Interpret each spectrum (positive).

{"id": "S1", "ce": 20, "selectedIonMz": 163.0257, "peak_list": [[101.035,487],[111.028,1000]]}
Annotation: Ion formula probably C6H11OS2+. This ion alone may not settle the call. RT = 0.4 min.
Fragment ions: 111.028: C6H7S+ loss of H4OS

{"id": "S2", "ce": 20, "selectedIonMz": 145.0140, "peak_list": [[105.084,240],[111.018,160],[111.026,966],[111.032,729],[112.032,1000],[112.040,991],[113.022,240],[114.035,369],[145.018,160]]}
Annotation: Composition C6H9S2+; not identified further. This scan alone may not settle the call. Some main peaks are unassigned, so the spectrum may be mixed. RT = 0.4 min

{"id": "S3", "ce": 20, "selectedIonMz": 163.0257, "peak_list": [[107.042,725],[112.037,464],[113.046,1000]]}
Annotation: Ion formula probably C6H11OS2+. This ion alone may not settle the call. Some main peaks are unassigned, so the spectrum may be mixed. RT = 0.4 min

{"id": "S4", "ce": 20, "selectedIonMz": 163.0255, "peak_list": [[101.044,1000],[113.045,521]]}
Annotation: Ion formula probably C6H11OS2+. This ion alone may not settle the call. RT = 0.4 min.
Fragment ions: 101.044: C5H9S+ loss of CH2OS

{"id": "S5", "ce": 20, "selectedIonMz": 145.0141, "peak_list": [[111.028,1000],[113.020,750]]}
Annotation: Composition C6H9S2+; not identified further. This scan alone may not settle the call. Some main peaks are unassigned, so the spectrum may be mixed. RT = 0.4 min

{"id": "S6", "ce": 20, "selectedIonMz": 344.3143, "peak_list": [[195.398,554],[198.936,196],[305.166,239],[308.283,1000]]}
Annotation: Ion formula probably C20H42NO3+. Some main peaks are unassigned, so the spectrum may be mixed. RT = 1.7 min

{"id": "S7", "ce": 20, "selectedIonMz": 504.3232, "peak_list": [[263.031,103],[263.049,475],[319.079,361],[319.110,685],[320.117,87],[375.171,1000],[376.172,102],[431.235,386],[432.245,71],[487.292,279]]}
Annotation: [M+NH4]+ of C29H43O4P; best candidate, uncertain: CC(C)(C)c1cc2c(c(C(C)(C)C)c1)OP(=O)(O)Oc1c(cc(C(C)(C)C)cc1C(C)(C)C)C2. RT = 1.8 min.
Fragment ions: 319.110: C17H20O4P+ loss of C12H27N; 375.171: C21H28O4P+ loss of C8H19N; 431.235: C25H36O4P+ loss of C4H11N; 487.292: C29H44O4P+ loss of NH3
Possible structures for C29H43O4P [M+NH4]+ (probability): CC(C)(C)c1cc2c(c(C(C)(C)C)c1)OP(=O)(O)Oc1c(cc(C(C)(C)C)cc1C(C)(C)C)C2: 59%; not listed: 41%

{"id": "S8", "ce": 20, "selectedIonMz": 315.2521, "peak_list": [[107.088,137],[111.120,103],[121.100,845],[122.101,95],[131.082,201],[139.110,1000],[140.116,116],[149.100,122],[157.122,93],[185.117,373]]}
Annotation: [M+H]+ of C18H34O4; best candidate, uncertain: Dibutyl sebacate, CCCCOC(=O)CCCCCCCCC(=O)OCCCC. Class: Fatty Acyls. RT = 2.3 min.
Fragment ions: 121.100: C9H13+ loss of C9H22O4; 139.110: C9H15O+ loss of C9H20O3; 157.122: C9H17O2+ loss of C9H18O2; 185.117: C10H17O3+ loss of C8H18O
Possible structures for C18H34O4 [M+H]+ (probability): Dibutyl sebacate, CCCCOC(=O)CCCCCCCCC(=O)OCCCC: 59%; bis(2-methylpropyl) decanedioate, CC(C)COC(=O)CCCCCCCCC(=O)OCC(C)C: 7%; not listed: 34%

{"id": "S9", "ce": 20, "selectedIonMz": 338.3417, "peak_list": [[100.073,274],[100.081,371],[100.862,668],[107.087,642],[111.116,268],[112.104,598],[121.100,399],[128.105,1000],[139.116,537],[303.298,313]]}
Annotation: Ion formula probably C22H44NO+. Some main peaks are unassigned, so the spectrum may be mixed. RT = 3.3 min

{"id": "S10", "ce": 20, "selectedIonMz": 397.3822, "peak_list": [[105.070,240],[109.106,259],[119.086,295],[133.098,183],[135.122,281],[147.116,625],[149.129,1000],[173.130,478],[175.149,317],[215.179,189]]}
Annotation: Composition C29H49+; not identified further. Possibly formed in the source. Some main peaks are unassigned, so the spectrum may be mixed. RT = 3.4 min

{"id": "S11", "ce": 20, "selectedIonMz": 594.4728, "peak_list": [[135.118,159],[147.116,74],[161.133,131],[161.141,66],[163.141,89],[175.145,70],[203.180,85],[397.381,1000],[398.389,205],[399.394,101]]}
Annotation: [M+NH4]+ of C35H60O6; probably Daucosterol, CCC(CCC(C)C1CCC2C3CC=C4CC(OC5OC(CO)C(O)C(O)C5O)CCC4(C)C3CCC12C)C(C)C or a near isomer. Class: Steroids and steroid derivatives. RT = 3.4 min.
Fragment ions: 135.118: C10H15+; 147.116: C11H15+; 161.133: C12H17+; 203.180: C15H23+; 397.381: C29H49+ loss of C6H15NO6
Possible structures for C35H60O6 [M+NH4]+ (probability): Daucosterol, CCC(CCC(C)C1CCC2C3CC=C4CC(OC5OC(CO)C(O)C(O)C5O)CCC4(C)C3CCC12C)C(C)C: 42%; CCC(CCC(C)C1CCC2CC3CC=C4C(OC5OC(CO)C(O)C(O)C5O)CCCC4(C)C3CC21C)C(C)C: 7%; CCC(CCC(C)C1CCC2(C)C3CC=C4CC(OC5OC(CO)C(O)C(O)C5O)CCC4C3CCC12C)C(C)C: 6%; not listed: 45%

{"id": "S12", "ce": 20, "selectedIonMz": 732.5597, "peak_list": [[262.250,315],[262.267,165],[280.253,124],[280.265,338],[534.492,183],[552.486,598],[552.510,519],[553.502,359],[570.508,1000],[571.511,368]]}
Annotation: C40H78NO10+; most likely C40H77NO10 as [M+H]+. No structure assigned. This scan alone may not settle the call. RT = 3.7 min.
Fragment ions: 262.250: C18H32N+; 280.265: C18H34NO+; 534.492: C34H64NO3+ loss of C6H14O7; 552.510: C38H66NO+ loss of C2H12O9; 553.502: C38H65O2+ loss of C2H13NO8; 570.508: C34H68NO5+ loss of C6H10O5

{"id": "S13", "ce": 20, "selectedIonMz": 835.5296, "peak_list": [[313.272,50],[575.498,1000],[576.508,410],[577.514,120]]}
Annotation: A weak lead: PI 34:2, C43H79O13P, [M+H]+. RT = 3.7 min.
Fragment ions: 313.272: C19H37O3+

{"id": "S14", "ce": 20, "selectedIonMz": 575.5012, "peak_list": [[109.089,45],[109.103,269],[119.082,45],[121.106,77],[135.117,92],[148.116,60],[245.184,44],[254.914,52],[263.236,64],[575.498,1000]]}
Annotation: Ion formula probably C37H67O4+. This scan alone may not settle the call. RT = 3.7 min

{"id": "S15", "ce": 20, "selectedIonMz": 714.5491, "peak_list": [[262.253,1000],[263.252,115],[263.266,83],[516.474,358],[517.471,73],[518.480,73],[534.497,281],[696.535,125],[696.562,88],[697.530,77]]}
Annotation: A weak lead: HexCer 34:2;O3, C40H75NO9, [M+H]+. RT = 3.8 min.
Fragment ions: 262.253: C18H32N+; 516.474: C34H62NO2+ loss of C6H14O7; 534.497: C38H64N+ loss of C2H12O9; 696.535: C40H74NO8+ loss of H2O; 697.530: C40H73O9+ loss of NH3

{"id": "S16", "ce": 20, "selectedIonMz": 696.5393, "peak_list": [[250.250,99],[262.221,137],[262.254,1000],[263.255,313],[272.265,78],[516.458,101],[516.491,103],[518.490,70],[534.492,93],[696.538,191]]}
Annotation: C40H74NO8+; most likely C40H73NO8 as [M+H]+. No structure assigned. Class: Sphingolipids. RT = 3.8 min.
Fragment ions: 250.250: C17H32N+; 262.254: C18H32N+; 518.490: C34H64NO2+ loss of C6H10O6; 534.492: C34H64NO3+ loss of C6H10O5; 696.538: C40H74NO8+ precursor

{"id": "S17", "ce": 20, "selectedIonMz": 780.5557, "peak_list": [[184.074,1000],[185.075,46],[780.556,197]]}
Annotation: C44H79NO8P+; most likely C44H78NO8P as [M+H]+. No structure assigned. RT = 3.8 min.
Fragment ions: 184.074: C5H15NO4P+; 780.556: C44H79NO8P+ precursor

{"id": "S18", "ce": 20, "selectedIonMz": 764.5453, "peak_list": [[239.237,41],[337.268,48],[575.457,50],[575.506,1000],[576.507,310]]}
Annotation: Ion formula probably C40H79NO10P+. Class: Glycerophospholipids. RT = 3.8 min.
Fragment ions: 239.237: C16H31O+; 575.506: C37H67O4+ loss of C3H12NO6P

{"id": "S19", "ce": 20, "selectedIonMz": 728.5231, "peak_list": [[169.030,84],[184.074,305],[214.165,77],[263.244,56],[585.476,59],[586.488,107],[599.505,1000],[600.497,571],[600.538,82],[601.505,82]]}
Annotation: Ion formula probably C40H75NO8P+. RT = 3.9 min.
Fragment ions: 599.505: C39H67O4+ loss of CH8NO4P; 600.497: C38H66NO4+ loss of C2H9O4P; 600.538: C39H70NO3+ loss of CH5O5P

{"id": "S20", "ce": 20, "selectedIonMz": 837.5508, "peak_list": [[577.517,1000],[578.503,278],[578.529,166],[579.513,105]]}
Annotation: C43H82O13P+; most likely C43H81O13P as [M+H]+. No structure assigned. Class: Glycerophospholipids. This scan alone may not settle the call. RT = 3.9 min

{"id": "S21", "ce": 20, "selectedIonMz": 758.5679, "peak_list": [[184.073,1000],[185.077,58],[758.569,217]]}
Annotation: A weak lead: PC 34:2, C42H80NO8P, [M+H]+. RT = 4.2 min.
Fragment ions: 184.073: C5H15NO4P+; 758.569: C42H81NO8P+ precursor

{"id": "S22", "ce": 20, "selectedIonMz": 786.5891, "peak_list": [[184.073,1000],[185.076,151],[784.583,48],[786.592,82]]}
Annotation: Probably PC 36:3, C44H82NO8P, as [M+H]+. The selected precursor is its M+2 isotope peak. RT = 4.3 min

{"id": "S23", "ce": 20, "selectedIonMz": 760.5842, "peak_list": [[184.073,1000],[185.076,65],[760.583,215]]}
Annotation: C42H83NO8P+; most likely C42H82NO8P as [M+H]+. No structure assigned. Class: Glycerophospholipids. RT = 4.5 min.
Fragment ions: 184.073: C5H15NO4P+; 760.583: C42H83NO8P+ precursor

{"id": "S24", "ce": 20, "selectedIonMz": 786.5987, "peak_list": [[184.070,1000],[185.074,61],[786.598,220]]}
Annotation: Composition C44H85NO8P+; not identified further. This scan alone may not settle the call. RT = 4.6 min

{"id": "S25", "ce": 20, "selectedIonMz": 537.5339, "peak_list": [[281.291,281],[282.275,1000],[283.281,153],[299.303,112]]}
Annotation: Composition C34H69N2O2+; not identified further. This scan alone may not settle the call. Some main peaks are unassigned, so the spectrum may be mixed. RT = 4.7 min

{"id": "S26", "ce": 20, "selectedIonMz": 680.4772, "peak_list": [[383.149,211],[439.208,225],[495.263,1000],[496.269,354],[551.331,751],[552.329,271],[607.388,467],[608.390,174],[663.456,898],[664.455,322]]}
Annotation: Ion formula probably C42H67NO4P+. RT = 5.0 min.
Fragment ions: 439.208: C26H32O4P+; 495.263: C30H40O4P+ loss of C12H27N; 551.331: C34H48O4P+ loss of C8H19N; 552.329: C33H47NO4P+ loss of C9H20; 607.388: C38H56O4P+ loss of C4H11N; 663.456: C42H64O4P+ loss of NH3; 664.455: C41H63NO4P+ loss of CH4

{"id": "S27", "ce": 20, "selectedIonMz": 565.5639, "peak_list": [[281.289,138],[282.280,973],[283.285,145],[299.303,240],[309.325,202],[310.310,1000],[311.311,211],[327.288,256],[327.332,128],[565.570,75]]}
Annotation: [M+H]+ of C36H72N2O2; probably N-[2-(hexadecanoylamino)ethyl]octadecanamide, CCCCCCCCCCCCCCCCCC(=O)NCCNC(=O)CCCCCCCCCCCCCCC or a near isomer. RT = 5.1 min.
Fragment ions: 282.280: C18H36NO+; 299.303: C18H39N2O+; 309.325: C20H41N2+; 310.310: C20H40NO+; 565.570: C36H73N2O2+ precursor
Possible structures for C36H72N2O2 [M+H]+ (probability): N-[2-(hexadecanoylamino)ethyl]octadecanamide, CCCCCCCCCCCCCCCCCC(=O)NCCNC(=O)CCCCCCCCCCCCCCC: 72%; not listed: 28%

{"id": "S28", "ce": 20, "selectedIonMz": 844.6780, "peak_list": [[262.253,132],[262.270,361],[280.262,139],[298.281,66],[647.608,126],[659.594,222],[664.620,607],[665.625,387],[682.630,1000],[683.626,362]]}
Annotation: C48H94NO10+; most likely C48H93NO10 as [M+H]+. No structure assigned. This scan alone may not settle the call. RT = 5.3 min.
Fragment ions: 262.253: C18H32N+; 280.262: C18H34NO+; 647.608: C46H79O+ loss of C2H15NO9; 664.620: C42H82NO4+ loss of C6H12O6; 665.625: C46H81O2+ loss of C2H13NO8; 682.630: C42H84NO5+ loss of C6H10O5

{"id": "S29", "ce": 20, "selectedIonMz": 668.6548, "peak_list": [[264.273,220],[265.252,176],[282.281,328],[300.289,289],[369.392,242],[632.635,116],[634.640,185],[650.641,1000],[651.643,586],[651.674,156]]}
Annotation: C42H86NO4+; most likely C42H85NO4 as [M+H]+. No structure assigned. Class: Sphingolipids. RT = 6.1 min.
Fragment ions: 265.252: C18H33O+; 282.281: C18H36NO+; 300.289: C18H38NO2+; 632.635: C42H82NO2+ loss of 2 H2O; 650.641: C42H84NO3+ loss of H2O

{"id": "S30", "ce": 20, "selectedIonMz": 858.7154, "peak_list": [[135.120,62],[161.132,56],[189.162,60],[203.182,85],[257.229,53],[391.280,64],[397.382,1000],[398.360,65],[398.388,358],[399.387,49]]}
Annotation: [M+NH4]+ of C53H92O7; probably Sitoindoside II, CCCCCCCCC=CCCCCCCCC(=O)OCC1OC(OC2CCC3(C)C(=CCC4C3CCC3(C)C(C(C)CCC(CC)C(C)C)CCC43)C2)C(O)C(O)C1O or a near isomer. Class: Steroids and steroid derivatives. RT = 6.3 min.
Fragment ions: 161.132: C12H17+; 203.182: C15H23+; 257.229: C19H29+; 391.280: C24H39O4+; 397.382: C29H49+; 398.360: C24H48NO3+
Possible structures for C53H92O7 [M+NH4]+ (probability): Sitoindoside II, CCCCCCCCC=CCCCCCCCC(=O)OCC1OC(OC2CCC3(C)C(=CCC4C3CCC3(C)C(C(C)CCC(CC)C(C)C)CCC43)C2)C(O)C(O)C1O: 37%; CCCCCCCCCCCCCCCCCCC(=O)OCC1OC(OC2CCC3(C)C(=CCC4C3CCC3(C)C(C(C)C=CC(C)C(C)C)CCC43)C2)C(O)C(O)C1O: 7%; CCCCCCCCCC=CCCCCCCCC(=O)OCC1OC(OC2CCC3(C)C(=CCC4C3CCC3(C)C(C(C)CCC(C)C(C)C)CCC43)C2)C(O)C(O)C1O: 3%; not listed: 53%

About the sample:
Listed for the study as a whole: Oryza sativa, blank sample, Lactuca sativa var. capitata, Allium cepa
MS platform: Waters Xevo G2 Q-Tof
This injection: organism: Allium cepa; tissue: bulb
Study: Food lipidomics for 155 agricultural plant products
